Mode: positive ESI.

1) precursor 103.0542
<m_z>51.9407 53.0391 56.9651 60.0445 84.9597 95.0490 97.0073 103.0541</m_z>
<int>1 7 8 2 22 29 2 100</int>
Ion formula C8H7+; adduct and structure open. May be an in-source fragment. Observed at 2.7 min.

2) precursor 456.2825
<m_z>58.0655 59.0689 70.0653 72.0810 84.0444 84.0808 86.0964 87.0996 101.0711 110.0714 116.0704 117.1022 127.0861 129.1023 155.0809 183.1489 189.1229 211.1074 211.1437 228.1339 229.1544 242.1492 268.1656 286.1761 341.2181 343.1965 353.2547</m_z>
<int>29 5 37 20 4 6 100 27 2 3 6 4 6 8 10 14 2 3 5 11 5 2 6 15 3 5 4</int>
Ion C21H38N5O6+, likely [M+H]+ of C21H37N5O6; structure open. Observed at 2.8 min.
Peak formulas, by exact mass: 58.0655 = C3H8N+ | 70.0653 = C4H8N+ | 72.0810 = C4H10N+ | 84.0808 = C5H10N+ | 86.0964 = C5H12N+ | 116.0704 = C5H10NO2+ | 127.0861 = C6H11N2O+ | 129.1023 = C6H13N2O+ | 155.0809 = C7H11N2O2+ | 183.1489 = C10H19N2O+ | 211.1437 = C11H19N2O2+ | 228.1339 = C10H18N3O3+ | 229.1544 = C11H21N2O3+ | 268.1656 = C13H22N3O3+ | 286.1761 = C13H24N3O4+ | 343.1965 = C15H27N4O5+

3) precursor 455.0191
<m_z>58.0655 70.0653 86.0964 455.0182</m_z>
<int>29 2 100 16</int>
Small ions: 86.0964 C5H12N+, 58.0655 C3H8N+. No confident formula. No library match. Observed at 2.8 min.

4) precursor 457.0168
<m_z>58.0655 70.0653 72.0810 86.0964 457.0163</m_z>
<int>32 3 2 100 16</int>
Small ions: 86.0964 C5H12N+, 58.0655 C3H8N+. No confident formula. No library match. Observed at 2.8 min.

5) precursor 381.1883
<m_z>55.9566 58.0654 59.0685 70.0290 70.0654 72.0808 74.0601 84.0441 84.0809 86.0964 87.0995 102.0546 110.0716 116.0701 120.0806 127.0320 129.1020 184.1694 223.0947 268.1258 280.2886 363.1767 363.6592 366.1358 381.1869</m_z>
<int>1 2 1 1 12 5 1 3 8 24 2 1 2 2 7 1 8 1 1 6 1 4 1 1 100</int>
Neutral losses: H2O to 363.1767. Small ions: 129.1020 C6H13N2O+, 120.0806 C8H10N+, 116.0701 C5H10NO2+, 110.0716 C5H8N3+, 86.0964 C5H12N+, 84.0809 C5H10N+, 84.0441 C4H6NO+, 74.0601 C3H8NO+, 72.0808 C4H10N+, 70.0654 C4H8N+, 58.0654 C3H8N+. Tentative formulas, best first: C16H25N6O5+, score 0.15. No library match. Observed at 2.8 min.

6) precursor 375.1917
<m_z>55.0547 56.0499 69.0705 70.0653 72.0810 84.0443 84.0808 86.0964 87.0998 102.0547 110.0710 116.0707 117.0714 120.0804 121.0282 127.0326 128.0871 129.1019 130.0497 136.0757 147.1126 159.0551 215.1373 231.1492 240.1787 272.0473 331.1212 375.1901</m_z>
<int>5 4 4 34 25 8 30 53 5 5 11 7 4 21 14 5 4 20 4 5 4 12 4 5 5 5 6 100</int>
Small ions: 147.1126 C6H15N2O2+, 136.0757 C8H10NO+, 130.0497 C5H8NO3+, 129.1019 C6H13N2O+, 120.0804 C8H10N+, 116.0707 C5H10NO2+, 110.0710 C5H8N3+, 102.0547 C4H8NO2+, 86.0964 C5H12N+, 84.0808 C5H10N+, 84.0443 C4H6NO+, 72.0810 C4H10N+, 70.0653 C4H8N+, 56.0499 C3H6N+, 55.0547 C4H7+. Tentative formulas, best first: C20H27N2O5+, score 0.18. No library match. Observed at 2.8 min.

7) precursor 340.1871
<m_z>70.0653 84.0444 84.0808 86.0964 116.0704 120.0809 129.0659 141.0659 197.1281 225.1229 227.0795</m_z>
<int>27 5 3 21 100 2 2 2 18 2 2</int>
Tentatively CCC(C)C(NC(=O)C1CCC(=O)N1)C(=O)N1CCCC1C(=O)O or a related isomer (C16H25N3O5, [M+H]+). Observed at 2.8 min.
Ranked candidates for C16H25N3O5 [M+H]+: CCC(C)C(NC(=O)C1CCC(=O)N1)C(=O)N1CCCC1C(=O)O: 0.60 | CC(C)CC(NC(=O)C1CCC(=O)N1)C(=O)N1CCCC1C(=O)O: 0.11 | other: 0.29
Peak formulas, by exact mass: 70.0653 = C4H8N+ | 84.0444 = C4H6NO+ | 86.0964 = C5H12N+ | 116.0704 = C5H10NO2+ | 197.1281 = C10H17N2O2+

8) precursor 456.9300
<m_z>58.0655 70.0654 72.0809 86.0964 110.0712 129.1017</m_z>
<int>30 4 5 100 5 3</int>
Small ions: 86.0964 C5H12N+, 72.0809 C4H10N+, 58.0655 C3H8N+. No confident formula. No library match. Observed at 2.9 min.

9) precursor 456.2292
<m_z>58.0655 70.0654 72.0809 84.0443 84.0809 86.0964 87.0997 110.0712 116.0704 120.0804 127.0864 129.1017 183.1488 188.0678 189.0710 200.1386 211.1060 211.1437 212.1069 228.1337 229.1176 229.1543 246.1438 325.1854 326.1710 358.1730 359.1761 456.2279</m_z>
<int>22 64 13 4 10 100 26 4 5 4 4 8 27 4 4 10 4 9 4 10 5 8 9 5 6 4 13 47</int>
Small ions: 129.1017 C6H13N2O+, 116.0704 C5H10NO2+, 86.0964 C5H12N+, 84.0809 C5H10N+, 72.0809 C4H10N+, 70.0654 C4H8N+, 58.0655 C3H8N+. Tentative formulas, best first: C25H31FN3O4+, score 0.13. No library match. Observed at 2.9 min.

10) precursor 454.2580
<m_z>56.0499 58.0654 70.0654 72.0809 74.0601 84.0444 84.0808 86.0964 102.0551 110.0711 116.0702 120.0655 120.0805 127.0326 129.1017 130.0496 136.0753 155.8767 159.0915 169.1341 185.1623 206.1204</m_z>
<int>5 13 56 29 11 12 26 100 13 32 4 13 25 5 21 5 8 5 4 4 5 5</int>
Small ions: 136.0753 C8H10NO+, 130.0496 C5H8NO3+, 129.1017 C6H13N2O+, 120.0805 C8H10N+, 120.0655 C4H10NO3+, 110.0711 C5H8N3+, 102.0551 C4H8NO2+, 86.0964 C5H12N+, 84.0808 C5H10N+, 84.0444 C4H6NO+, 74.0601 C3H8NO+, 72.0809 C4H10N+, 70.0654 C4H8N+, 58.0654 C3H8N+, 56.0499 C3H6N+. No confident formula. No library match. Observed at 3.0 min.

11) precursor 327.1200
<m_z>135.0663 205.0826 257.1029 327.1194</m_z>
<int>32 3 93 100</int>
Small ions: 135.0663 C6H7N4+. Tentative formulas, best first: C15H15N6O3+, score 0.33. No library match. Observed at 3.0 min.

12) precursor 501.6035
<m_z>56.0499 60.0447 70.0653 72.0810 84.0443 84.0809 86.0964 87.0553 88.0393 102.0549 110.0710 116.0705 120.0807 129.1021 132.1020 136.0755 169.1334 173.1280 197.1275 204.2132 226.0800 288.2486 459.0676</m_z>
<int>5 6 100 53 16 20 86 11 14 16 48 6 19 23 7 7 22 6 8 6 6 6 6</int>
Small ions: 173.1280 C8H17N2O2+, 169.1334 C9H17N2O+, 136.0755 C8H10NO+, 132.1020 C6H14NO2+, 129.1021 C6H13N2O+, 120.0807 C8H10N+, 116.0705 C5H10NO2+, 110.0710 C5H8N3+, 102.0549 C4H8NO2+, 88.0393 C3H6NO2+, 87.0553 C3H7N2O+, 86.0964 C5H12N+, 84.0809 C5H10N+, 84.0443 C4H6NO+, 72.0810 C4H10N+, 70.0653 C4H8N+, 60.0447 C2H6NO+, 56.0499 C3H6N+. No confident formula. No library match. Observed at 3.0 min.

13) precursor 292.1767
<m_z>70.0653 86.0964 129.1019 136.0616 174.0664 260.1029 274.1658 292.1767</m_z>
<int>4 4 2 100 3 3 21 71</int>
Ion C14H22N5O2+, likely [M+H]+ of C14H21N5O2; structure open. A better scan would help confirm this. Observed at 3.0 min.
Peak formulas, by exact mass: 86.0964 = C5H12N+ | 136.0616 = C5H6N5+ | 274.1658 = C14H20N5O+ | 292.1767 = C14H22N5O2+ (precursor)

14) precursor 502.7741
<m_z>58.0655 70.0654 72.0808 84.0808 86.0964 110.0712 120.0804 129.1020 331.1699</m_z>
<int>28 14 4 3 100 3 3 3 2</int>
Small ions: 86.0964 C5H12N+, 70.0654 C4H8N+, 58.0655 C3H8N+. No confident formula. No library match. Observed at 3.1 min.

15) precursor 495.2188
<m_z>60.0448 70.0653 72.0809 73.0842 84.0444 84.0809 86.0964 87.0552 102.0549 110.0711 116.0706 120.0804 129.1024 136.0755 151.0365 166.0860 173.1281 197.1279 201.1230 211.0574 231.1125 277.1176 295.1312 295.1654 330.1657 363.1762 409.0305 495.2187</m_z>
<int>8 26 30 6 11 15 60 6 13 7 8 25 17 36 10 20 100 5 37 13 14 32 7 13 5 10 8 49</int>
Small ions: 173.1281 C8H17N2O2+, 166.0860 C9H12NO2+, 136.0755 C8H10NO+, 129.1024 C6H13N2O+, 120.0804 C8H10N+, 116.0706 C5H10NO2+, 110.0711 C5H8N3+, 102.0549 C4H8NO2+, 87.0552 C3H7N2O+, 86.0964 C5H12N+, 84.0809 C5H10N+, 84.0444 C4H6NO+, 72.0809 C4H10N+, 70.0653 C4H8N+, 60.0448 C2H6NO+. Tentative formulas, best first: C21H31N6O8+, score 0.09. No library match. Observed at 3.1 min.

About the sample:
Source given for the study: environmental samples
Acquired on: Q Exactive
Run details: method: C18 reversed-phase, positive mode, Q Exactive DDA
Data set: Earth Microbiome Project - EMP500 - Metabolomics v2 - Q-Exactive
